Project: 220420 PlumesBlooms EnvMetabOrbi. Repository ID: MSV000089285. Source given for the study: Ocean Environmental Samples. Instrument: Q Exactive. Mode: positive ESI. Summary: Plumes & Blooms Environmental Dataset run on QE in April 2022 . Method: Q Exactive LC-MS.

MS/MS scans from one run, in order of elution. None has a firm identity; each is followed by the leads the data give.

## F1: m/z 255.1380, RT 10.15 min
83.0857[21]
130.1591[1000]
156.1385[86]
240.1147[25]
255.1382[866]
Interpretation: Fragments with one fitting formula: 130.1591 C8H20N+.

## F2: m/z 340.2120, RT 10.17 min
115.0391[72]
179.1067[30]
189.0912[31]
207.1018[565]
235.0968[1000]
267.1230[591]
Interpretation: Tentative composition C18H30NO5+. (p = 0.51).
Peak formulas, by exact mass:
- 115.0391 = C5H7O3+
- 207.1018 = C12H15O3+
- 267.1230 = C14H19O5+ loss of C4H11N

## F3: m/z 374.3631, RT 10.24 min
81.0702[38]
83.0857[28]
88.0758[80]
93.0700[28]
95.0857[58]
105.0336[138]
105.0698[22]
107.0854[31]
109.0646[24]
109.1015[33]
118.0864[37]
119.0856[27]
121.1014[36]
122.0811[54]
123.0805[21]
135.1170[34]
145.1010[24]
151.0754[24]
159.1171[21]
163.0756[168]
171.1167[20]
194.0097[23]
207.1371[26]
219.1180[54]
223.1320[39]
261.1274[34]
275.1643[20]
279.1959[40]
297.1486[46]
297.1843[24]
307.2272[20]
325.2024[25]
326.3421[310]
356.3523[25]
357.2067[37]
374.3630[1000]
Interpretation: Tentative composition C22H48NO3+. (p = 0.59).
Peak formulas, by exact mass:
- 81.0702 = C6H9+
- 83.0857 = C6H11+
- 88.0758 = C4H10NO+
- 93.0700 = C7H9+
- 95.0857 = C7H11+
- 105.0698 = C8H9+
- 107.0854 = C8H11+
- 109.0646 = C7H9O+
- 109.1015 = C8H13+
- 118.0864 = C5H12NO2+
- 119.0856 = C9H11+
- 121.1014 = C9H13+
- 122.0811 = C4H12NO3+
- 123.0805 = C8H11O+
- 135.1170 = C10H15+
- 326.3421 = C21H44NO+ loss of CH4O2
- 356.3523 = C22H46NO2+ loss of H2O
- 374.3630 = C22H48NO3+ (precursor)

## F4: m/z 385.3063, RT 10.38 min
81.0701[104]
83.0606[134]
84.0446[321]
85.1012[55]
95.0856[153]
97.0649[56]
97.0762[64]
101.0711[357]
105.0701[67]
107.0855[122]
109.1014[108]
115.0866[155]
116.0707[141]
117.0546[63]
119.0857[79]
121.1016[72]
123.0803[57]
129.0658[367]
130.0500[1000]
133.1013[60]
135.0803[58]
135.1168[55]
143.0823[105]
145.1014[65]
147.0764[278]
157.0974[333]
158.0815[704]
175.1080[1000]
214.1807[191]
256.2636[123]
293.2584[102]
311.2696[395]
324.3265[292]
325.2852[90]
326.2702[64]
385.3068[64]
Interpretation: [M+H]+ of C21H40N2O4; probably Gln-C16:0, CCCCCCCCCCCCCCCC(=O)NC(CCC(N)=O)C(=O)O or a near isomer. (p = 0.74).
Peak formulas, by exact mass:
- 81.0701 = C6H9+
- 83.0606 = C4H7N2+
- 84.0446 = C4H6NO+
- 85.1012 = C6H13+
- 95.0856 = C7H11+
- 97.0649 = C6H9O+
- 97.0762 = C5H9N2+
- 101.0711 = C4H9N2O+
- 105.0701 = C8H9+
- 107.0855 = C8H11+
- 109.1014 = C8H13+
- 115.0866 = C5H11N2O+
- 116.0707 = C5H10NO2+
- 117.0546 = C5H9O3+
- 119.0857 = C9H11+
- 121.1016 = C9H13+
- 123.0803 = C8H11O+
- 129.0658 = C5H9N2O2+
- 130.0500 = C5H8NO3+
- 133.1013 = C10H13+
- 135.0803 = C9H11O+
- 135.1168 = C10H15+
- 143.0823 = C6H11N2O2+
- 145.1014 = C11H13+
- 147.0764 = C5H11N2O3+
- 157.0974 = C7H13N2O2+
- 158.0815 = C7H12NO3+
- 175.1080 = C7H15N2O3+
- 214.1807 = C12H24NO2+
- 256.2636 = C16H34NO+
- 293.2584 = C18H33N2O+ loss of C3H8O3
- 311.2696 = C18H35N2O2+ loss of C3H6O2
- 325.2852 = C19H37N2O2+ loss of C2H4O2
- 326.2702 = C19H36NO3+ loss of C2H5NO
- 385.3068 = C21H41N2O4+ (precursor)

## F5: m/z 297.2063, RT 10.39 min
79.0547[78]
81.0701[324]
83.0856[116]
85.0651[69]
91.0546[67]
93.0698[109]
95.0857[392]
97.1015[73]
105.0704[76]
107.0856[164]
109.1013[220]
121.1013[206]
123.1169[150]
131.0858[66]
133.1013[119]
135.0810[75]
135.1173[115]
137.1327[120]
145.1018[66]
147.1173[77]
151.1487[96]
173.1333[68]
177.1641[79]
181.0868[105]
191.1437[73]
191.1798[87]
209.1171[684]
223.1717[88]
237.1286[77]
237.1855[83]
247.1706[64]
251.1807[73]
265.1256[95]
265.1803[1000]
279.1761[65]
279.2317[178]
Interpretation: Tentative composition C17H29O4+. (p = 0.84).
Peak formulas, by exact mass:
- 79.0547 = C6H7+
- 81.0701 = C6H9+
- 83.0856 = C6H11+
- 85.0651 = C5H9O+
- 91.0546 = C7H7+
- 93.0698 = C7H9+
- 95.0857 = C7H11+
- 97.1015 = C7H13+
- 105.0704 = C8H9+
- 107.0856 = C8H11+
- 109.1013 = C8H13+
- 121.1013 = C9H13+
- 123.1169 = C9H15+
- 131.0858 = C10H11+
- 133.1013 = C10H13+
- 135.0810 = C9H11O+
- 135.1173 = C10H15+
- 137.1327 = C10H17+
- 145.1018 = C11H13+
- 147.1173 = C11H15+
- 151.1487 = C11H19+
- 177.1641 = C13H21+
- 181.0868 = C10H13O3+
- 191.1437 = C13H19O+
- 191.1798 = C14H23+
- 209.1171 = C12H17O3+ loss of C5H12O
- 237.1855 = C15H25O2+ loss of C2H4O2
- 265.1803 = C16H25O3+ loss of CH4O

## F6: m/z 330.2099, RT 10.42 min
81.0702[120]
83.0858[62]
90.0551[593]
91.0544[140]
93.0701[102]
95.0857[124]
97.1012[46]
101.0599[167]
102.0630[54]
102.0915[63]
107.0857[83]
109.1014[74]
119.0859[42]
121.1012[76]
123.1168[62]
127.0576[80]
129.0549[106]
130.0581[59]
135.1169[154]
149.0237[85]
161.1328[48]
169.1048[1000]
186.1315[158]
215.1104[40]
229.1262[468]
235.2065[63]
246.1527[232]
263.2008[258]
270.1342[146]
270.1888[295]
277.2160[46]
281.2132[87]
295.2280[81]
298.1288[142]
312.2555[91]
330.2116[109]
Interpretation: Ion C17H32NO3S+, likely [M+H]+ of C17H31NO3S; structure open. (p = 0.89).
Peak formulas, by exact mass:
- 81.0702 = C6H9+
- 83.0858 = C6H11+
- 90.0551 = C3H8NO2+
- 91.0544 = C7H7+
- 93.0701 = C7H9+
- 95.0857 = C7H11+
- 97.1012 = C7H13+
- 101.0599 = C5H9O2+
- 102.0915 = C5H12NO+
- 107.0857 = C8H11+
- 109.1014 = C8H13+
- 119.0859 = C9H11+
- 121.1012 = C9H13+
- 123.1168 = C9H15+
- 127.0576 = C7H11S+
- 129.0549 = C6H9O3+
- 135.1169 = C10H15+
- 161.1328 = C12H17+
- 169.1048 = C10H17S+
- 186.1315 = C10H20NS+
- 215.1104 = C11H19O2S+
- 229.1262 = C12H21O2S+
- 235.2065 = C16H27O+ loss of CH5NO2S
- 246.1527 = C12H24NO2S+ loss of C5H8O
- 263.2008 = C17H27O2+ loss of H5NOS
- 270.1888 = C15H28NOS+ loss of C2H4O2
- 330.2116 = C17H32NO3S+ (precursor)

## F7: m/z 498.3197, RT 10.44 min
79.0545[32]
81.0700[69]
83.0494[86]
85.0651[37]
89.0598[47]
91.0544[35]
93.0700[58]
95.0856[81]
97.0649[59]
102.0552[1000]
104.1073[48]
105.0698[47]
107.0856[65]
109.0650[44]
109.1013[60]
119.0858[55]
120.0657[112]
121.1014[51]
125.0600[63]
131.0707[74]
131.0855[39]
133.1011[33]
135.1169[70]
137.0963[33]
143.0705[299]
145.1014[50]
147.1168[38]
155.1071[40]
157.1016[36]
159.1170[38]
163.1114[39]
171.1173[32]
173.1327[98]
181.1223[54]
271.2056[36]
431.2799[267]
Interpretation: Formula candidates: C23H49NO8P+, score 0.55. The first would be C23H48NO8P as [M+H]+. Under C23H49NO8P+: assigned ions: 181.1223 C11H17O2+, 173.1327 C13H17+, 145.1014 C11H13+, 143.0705 C7H11O3+, 135.1169 C10H15+, 131.0707 C6H11O3+, 125.0600 C7H9O2+, 121.1014 C9H13+, 120.0657 C4H10NO3+, 119.0858 C9H11+, 109.1013 C8H13+, 109.0650 C7H9O+, 107.0856 C8H11+, 105.0698 C8H9+, 104.1073 C5H14NO+, 102.0552 C4H8NO2+, 97.0649 C6H9O+, 95.0856 C7H11+, 93.0700 C7H9+, 89.0598 C4H9O2+, 83.0494 C5H7O+, 81.0700 C6H9+.

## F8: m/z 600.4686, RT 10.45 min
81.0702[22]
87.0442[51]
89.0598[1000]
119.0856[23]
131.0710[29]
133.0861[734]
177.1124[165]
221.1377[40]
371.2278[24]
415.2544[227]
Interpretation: [M+NH4]+ of C30H62O10; probably Polidocanol, CCCCCCCCCCCCOCCOCCOCCOCCOCCOCCOCCOCCOCCO or a near isomer. (p = 0.85).
Peak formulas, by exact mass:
- 87.0442 = C4H7O2+
- 89.0598 = C4H9O2+
- 133.0861 = C6H13O3+
- 177.1124 = C8H17O4+
- 221.1377 = C10H21O5+
- 415.2544 = C18H39O10+
Candidates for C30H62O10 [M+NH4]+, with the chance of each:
- Polidocanol, CCCCCCCCCCCCOCCOCCOCCOCCOCCOCCOCCOCCOCCO: 0.85
- none of these: 0.15

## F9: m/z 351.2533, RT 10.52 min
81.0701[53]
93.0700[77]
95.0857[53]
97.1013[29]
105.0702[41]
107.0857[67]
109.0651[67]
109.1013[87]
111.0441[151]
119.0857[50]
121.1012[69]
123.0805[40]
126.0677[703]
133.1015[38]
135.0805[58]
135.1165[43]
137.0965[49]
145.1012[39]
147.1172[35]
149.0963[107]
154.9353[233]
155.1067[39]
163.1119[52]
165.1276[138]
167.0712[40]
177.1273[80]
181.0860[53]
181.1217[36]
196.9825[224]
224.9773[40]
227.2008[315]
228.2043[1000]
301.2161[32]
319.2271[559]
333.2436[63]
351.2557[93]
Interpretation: Ion C21H35O4+, likely [M+H]+ of C21H34O4; structure open. (p = 0.83).
Peak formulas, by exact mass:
- 81.0701 = C6H9+
- 93.0700 = C7H9+
- 95.0857 = C7H11+
- 105.0702 = C8H9+
- 107.0857 = C8H11+
- 109.0651 = C7H9O+
- 109.1013 = C8H13+
- 111.0441 = C6H7O2+
- 119.0857 = C9H11+
- 121.1012 = C9H13+
- 123.0805 = C8H11O+
- 135.0805 = C9H11O+
- 135.1165 = C10H15+
- 137.0965 = C9H13O+
- 149.0963 = C10H13O+
- 163.1119 = C11H15O+
- 165.1276 = C11H17O+
- 177.1273 = C12H17O+
- 181.0860 = C10H13O3+
- 227.2008 = C14H27O2+
- 319.2271 = C20H31O3+ loss of CH4O
- 333.2436 = C21H33O3+ loss of H2O
- 351.2557 = C21H35O4+ (precursor)

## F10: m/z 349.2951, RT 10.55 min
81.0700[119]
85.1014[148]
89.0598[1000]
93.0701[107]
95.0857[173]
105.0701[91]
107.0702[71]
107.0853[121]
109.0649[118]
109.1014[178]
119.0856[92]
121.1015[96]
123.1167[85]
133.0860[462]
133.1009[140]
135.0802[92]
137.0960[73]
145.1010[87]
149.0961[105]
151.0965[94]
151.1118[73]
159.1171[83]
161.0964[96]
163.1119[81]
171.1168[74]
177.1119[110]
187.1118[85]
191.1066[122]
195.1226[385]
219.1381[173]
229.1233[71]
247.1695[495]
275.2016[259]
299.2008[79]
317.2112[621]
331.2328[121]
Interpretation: Ion C19H41O5+, likely [M+H]+ of C19H40O5; structure open. A better scan would help confirm this. (p = 0.92).
Peak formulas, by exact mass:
- 81.0700 = C6H9+
- 85.1014 = C6H13+
- 93.0701 = C7H9+
- 95.0857 = C7H11+
- 105.0701 = C8H9+
- 107.0702 = C4H11O3+
- 107.0853 = C8H11+
- 109.0649 = C7H9O+
- 109.1014 = C8H13+
- 119.0856 = C9H11+
- 121.1015 = C9H13+
- 123.1167 = C9H15+
- 133.1009 = C10H13+
- 135.0802 = C9H11O+
- 137.0960 = C9H13O+
- 145.1010 = C11H13+
- 149.0961 = C10H13O+
- 151.0965 = C6H15O4+
- 151.1118 = C10H15O+
- 159.1171 = C12H15+
- 163.1119 = C11H15O+
- 195.1226 = C8H19O5+

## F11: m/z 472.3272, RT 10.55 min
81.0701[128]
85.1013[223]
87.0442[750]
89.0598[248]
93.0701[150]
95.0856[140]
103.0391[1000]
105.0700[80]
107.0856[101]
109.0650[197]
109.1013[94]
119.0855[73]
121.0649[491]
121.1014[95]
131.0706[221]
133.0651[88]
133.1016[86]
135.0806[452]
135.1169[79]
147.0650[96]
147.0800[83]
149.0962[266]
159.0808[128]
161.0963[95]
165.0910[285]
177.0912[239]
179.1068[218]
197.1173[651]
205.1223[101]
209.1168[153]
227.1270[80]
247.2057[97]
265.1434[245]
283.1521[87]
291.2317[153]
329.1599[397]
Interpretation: [M+NH4]+ of C25H42O7; a weak lead is CCCCCCCCCc1ccc(OCCOCCOCCOCCOCC(=O)O)cc1 or something close to it. (p = 0.52).
Peak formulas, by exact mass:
- 81.0701 = C6H9+
- 85.1013 = C6H13+
- 87.0442 = C4H7O2+
- 93.0701 = C7H9+
- 95.0856 = C7H11+
- 103.0391 = C4H7O3+
- 105.0700 = C8H9+
- 107.0856 = C8H11+
- 109.0650 = C7H9O+
- 109.1013 = C8H13+
- 119.0855 = C9H11+
- 121.0649 = C8H9O+
- 121.1014 = C9H13+
- 131.0706 = C6H11O3+
- 133.0651 = C9H9O+
- 133.1016 = C10H13+
- 135.0806 = C9H11O+
- 135.1169 = C10H15+
- 147.0650 = C6H11O4+
- 147.0800 = C10H11O+
- 149.0962 = C10H13O+
- 159.0808 = C11H11O+
- 161.0963 = C11H13O+
- 165.0910 = C10H13O2+
- 177.0912 = C11H13O2+
- 179.1068 = C11H15O2+
- 197.1173 = C11H17O3+
- 205.1223 = C13H17O2+
- 209.1168 = C12H17O3+
- 227.1270 = C12H19O4+
- 247.2057 = C17H27O+
- 291.2317 = C19H31O2+
- 329.1599 = C16H25O7+
Candidates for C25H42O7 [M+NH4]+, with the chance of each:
- CCCCCCCCCc1ccc(OCCOCCOCCOCCOCC(=O)O)cc1: 0.21
- CCC(C)CCC(CC)c1ccc(OCCOCCOCCOCCOCC(=O)O)cc1: 0.09
- CCCCCCC(C)(C)c1ccc(OCCOCCOCCOCCOCC(=O)O)cc1 (in silico): 0.05
- none of these: 0.65

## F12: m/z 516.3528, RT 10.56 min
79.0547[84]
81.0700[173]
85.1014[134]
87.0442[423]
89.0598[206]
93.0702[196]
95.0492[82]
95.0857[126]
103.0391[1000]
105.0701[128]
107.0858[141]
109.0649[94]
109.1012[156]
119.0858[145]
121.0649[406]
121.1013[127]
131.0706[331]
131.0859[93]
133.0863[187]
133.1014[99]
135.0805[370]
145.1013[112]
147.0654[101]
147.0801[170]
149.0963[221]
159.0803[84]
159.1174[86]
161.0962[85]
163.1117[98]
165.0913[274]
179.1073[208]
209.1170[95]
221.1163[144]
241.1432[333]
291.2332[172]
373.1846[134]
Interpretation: [M+NH4]+ of C27H46O8; a weak lead is CCCCCCCCCc1ccc(OCCOCCOCCOCCOCCOCC(=O)O)cc1 or something close to it. (p = 0.52).
Peak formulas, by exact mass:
- 79.0547 = C6H7+
- 81.0700 = C6H9+
- 85.1014 = C6H13+
- 87.0442 = C4H7O2+
- 93.0702 = C7H9+
- 95.0492 = C6H7O+
- 95.0857 = C7H11+
- 103.0391 = C4H7O3+
- 105.0701 = C8H9+
- 107.0858 = C8H11+
- 109.0649 = C7H9O+
- 109.1012 = C8H13+
- 119.0858 = C9H11+
- 121.0649 = C8H9O+
- 121.1013 = C9H13+
- 131.0706 = C6H11O3+
- 131.0859 = C10H11+
- 133.1014 = C10H13+
- 135.0805 = C9H11O+
- 145.1013 = C11H13+
- 147.0654 = C6H11O4+
- 147.0801 = C10H11O+
- 149.0963 = C10H13O+
- 159.0803 = C11H11O+
- 159.1174 = C12H15+
- 161.0962 = C11H13O+
- 163.1117 = C11H15O+
- 165.0913 = C10H13O2+
- 179.1073 = C11H15O2+
- 209.1170 = C12H17O3+
- 241.1432 = C13H21O4+
Candidates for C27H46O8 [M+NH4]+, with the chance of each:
- CCCCCCCCCc1ccc(OCCOCCOCCOCCOCCOCC(=O)O)cc1: 0.42
- CCC(C)CCC(CC)c1ccc(OCCOCCOCCOCCOCCOCC(=O)O)cc1: 0.08
- none of these: 0.50

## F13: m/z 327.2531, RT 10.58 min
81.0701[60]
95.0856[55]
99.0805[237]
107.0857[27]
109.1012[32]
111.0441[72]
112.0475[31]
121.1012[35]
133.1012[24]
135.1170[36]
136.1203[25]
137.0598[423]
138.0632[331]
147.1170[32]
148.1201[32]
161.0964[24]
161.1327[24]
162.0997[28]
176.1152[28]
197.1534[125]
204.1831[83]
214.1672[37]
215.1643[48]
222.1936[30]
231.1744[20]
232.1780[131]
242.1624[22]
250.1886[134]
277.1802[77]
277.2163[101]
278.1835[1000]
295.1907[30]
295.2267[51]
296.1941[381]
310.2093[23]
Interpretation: The ion is C19H35O4+. A better scan would help confirm this. Some main peaks are unassigned, so the spectrum may be mixed.

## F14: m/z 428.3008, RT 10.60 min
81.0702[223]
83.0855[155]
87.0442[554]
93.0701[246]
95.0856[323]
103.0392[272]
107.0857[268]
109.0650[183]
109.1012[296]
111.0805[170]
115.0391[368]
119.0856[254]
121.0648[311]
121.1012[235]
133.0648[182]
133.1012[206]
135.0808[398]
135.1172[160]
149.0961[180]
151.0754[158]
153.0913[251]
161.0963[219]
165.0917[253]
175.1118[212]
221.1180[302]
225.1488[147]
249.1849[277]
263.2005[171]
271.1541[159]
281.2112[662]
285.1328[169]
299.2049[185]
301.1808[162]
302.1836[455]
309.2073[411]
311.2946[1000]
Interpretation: Tentative composition C23H42NO6+. (p = 0.82).
Peak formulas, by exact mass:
- 81.0702 = C6H9+
- 83.0855 = C6H11+
- 87.0442 = C4H7O2+
- 93.0701 = C7H9+
- 95.0856 = C7H11+
- 103.0392 = C4H7O3+
- 107.0857 = C8H11+
- 109.0650 = C7H9O+
- 109.1012 = C8H13+
- 111.0805 = C7H11O+
- 115.0391 = C5H7O3+
- 119.0856 = C9H11+
- 121.0648 = C8H9O+
- 121.1012 = C9H13+
- 133.0648 = C9H9O+
- 133.1012 = C10H13+
- 135.0808 = C9H11O+
- 135.1172 = C10H15+
- 149.0961 = C10H13O+
- 151.0754 = C9H11O2+
- 153.0913 = C9H13O2+
- 161.0963 = C11H13O+
- 165.0917 = C10H13O2+
- 175.1118 = C12H15O+
- 221.1180 = C13H17O3+
- 225.1488 = C13H21O3+
- 249.1849 = C16H25O2+
- 263.2005 = C17H27O2+
- 271.1541 = C14H23O5+
- 281.2112 = C17H29O3+
- 285.1328 = C14H21O6+
- 309.2073 = C18H29O4+
- 311.2946 = C20H39O2+

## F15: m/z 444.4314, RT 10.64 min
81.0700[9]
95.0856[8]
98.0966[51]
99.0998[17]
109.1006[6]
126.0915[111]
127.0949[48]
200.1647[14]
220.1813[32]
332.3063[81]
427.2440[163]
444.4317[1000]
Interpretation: Fragments with one fitting formula: 126.0915 C7H12NO+, 98.0966 C6H12N+, 81.0700 C6H9+.

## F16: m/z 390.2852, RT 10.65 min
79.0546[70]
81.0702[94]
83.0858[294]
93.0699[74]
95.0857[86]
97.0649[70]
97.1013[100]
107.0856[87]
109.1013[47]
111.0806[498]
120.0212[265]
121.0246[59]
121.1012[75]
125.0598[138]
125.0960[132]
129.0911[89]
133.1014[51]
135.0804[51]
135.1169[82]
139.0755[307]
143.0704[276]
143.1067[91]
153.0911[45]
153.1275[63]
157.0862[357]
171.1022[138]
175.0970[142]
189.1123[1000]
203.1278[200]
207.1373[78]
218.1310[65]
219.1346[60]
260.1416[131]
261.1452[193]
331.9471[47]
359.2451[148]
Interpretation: Ion C20H40NO6+, likely [M+NH4]+ of C20H36O6; structure open. (p = 0.87).
Peak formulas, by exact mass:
- 79.0546 = C6H7+
- 81.0702 = C6H9+
- 83.0858 = C6H11+
- 93.0699 = C7H9+
- 95.0857 = C7H11+
- 97.0649 = C6H9O+
- 97.1013 = C7H13+
- 107.0856 = C8H11+
- 109.1013 = C8H13+
- 111.0806 = C7H11O+
- 120.0212 = C7H4O2+•
- 121.1012 = C9H13+
- 125.0598 = C7H9O2+
- 125.0960 = C8H13O+
- 129.0911 = C7H13O2+
- 133.1014 = C10H13+
- 135.0804 = C9H11O+
- 135.1169 = C10H15+
- 139.0755 = C8H11O2+
- 143.0704 = C7H11O3+
- 143.1067 = C8H15O2+
- 153.0911 = C9H13O2+
- 153.1275 = C10H17O+
- 157.0862 = C8H13O3+
- 171.1022 = C9H15O3+
- 175.0970 = C8H15O4+
- 189.1123 = C9H17O4+
- 203.1278 = C10H19O4+
- 207.1373 = C13H19O2+
